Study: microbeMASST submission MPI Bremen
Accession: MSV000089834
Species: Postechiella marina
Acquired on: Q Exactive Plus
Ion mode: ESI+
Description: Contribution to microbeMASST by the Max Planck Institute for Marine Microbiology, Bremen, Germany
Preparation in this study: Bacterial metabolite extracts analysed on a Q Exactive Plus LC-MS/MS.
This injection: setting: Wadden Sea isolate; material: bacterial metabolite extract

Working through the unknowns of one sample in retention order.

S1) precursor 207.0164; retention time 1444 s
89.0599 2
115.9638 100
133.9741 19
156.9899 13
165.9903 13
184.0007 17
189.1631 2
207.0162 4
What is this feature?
Reads as inorganic or metal-containing ion.

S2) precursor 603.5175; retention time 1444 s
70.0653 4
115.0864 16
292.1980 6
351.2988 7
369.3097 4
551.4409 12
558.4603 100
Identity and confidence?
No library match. No formula scored well. Neutral losses: C2H7N to 558.4603. Small ions: 115.0864 C5H11N2O+.

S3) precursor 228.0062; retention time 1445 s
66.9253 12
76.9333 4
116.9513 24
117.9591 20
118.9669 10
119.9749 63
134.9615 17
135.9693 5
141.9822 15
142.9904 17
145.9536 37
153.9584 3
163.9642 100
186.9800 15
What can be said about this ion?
Reads as inorganic or metal-containing ion.

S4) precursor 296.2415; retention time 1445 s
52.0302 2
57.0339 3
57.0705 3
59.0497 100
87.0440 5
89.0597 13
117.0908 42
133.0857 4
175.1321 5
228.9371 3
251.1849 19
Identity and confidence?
Ion C14H34NO5+, likely [M+NH4]+ of C14H30O5; structure open.
Chance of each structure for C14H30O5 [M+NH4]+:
  CCOCC(C)OCC(C)OCC(C)OCC(C)O 0.27
  2-[2-[2-(2-ethoxypropoxy)propoxy]propoxy]propan-1-ol, CCOC(C)COC(C)COC(C)COC(C)CO 0.08
  CCOCCCOCCCOCCCOCCCO (in silico) 0.03
  not listed 0.62
Assigned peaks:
  59.0497: C3H7O+
  87.0440: C4H7O2+
  89.0597: C4H9O2+
  117.0908: C6H13O2+
  133.0857: C6H13O3+
  251.1849: C12H27O5+

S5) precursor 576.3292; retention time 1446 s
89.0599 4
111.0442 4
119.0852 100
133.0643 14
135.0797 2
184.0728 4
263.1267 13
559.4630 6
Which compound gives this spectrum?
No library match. Ranked ion formulas (unconfirmed): C35H46NO6+, score 0.19. Small ions: 119.0852 C9H11+.

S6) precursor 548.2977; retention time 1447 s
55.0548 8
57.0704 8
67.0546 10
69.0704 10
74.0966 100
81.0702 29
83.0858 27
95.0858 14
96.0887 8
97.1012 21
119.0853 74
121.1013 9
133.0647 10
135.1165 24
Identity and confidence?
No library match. Ranked ion formulas (unconfirmed): C33H42NO6+, score 0.26. Small ions: 135.1165 C10H15+, 121.1013 C9H13+, 119.0853 C9H11+, 97.1012 C7H13+, 95.0858 C7H11+, 83.0858 C6H11+, 81.0702 C6H9+, 74.0966 C4H12N+, 69.0704 C5H9+, 67.0546 C5H7+, 57.0704 C4H9+, 55.0548 C4H7+.

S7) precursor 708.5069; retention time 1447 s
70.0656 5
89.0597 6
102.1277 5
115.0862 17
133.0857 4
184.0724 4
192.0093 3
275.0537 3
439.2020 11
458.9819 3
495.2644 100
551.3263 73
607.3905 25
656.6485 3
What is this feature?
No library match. No formula scored well. Small ions: 115.0862 C5H11N2O+, 89.0597 C4H9O2+, 70.0656 C4H8N+.

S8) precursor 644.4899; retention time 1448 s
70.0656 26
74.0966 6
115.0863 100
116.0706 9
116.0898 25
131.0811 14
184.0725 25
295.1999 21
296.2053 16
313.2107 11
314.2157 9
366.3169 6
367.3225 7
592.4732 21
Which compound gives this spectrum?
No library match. No formula scored well. Small ions: 131.0811 C5H11N2O2+, 116.0706 C5H10NO2+, 115.0863 C5H11N2O+, 74.0966 C4H12N+, 70.0656 C4H8N+.
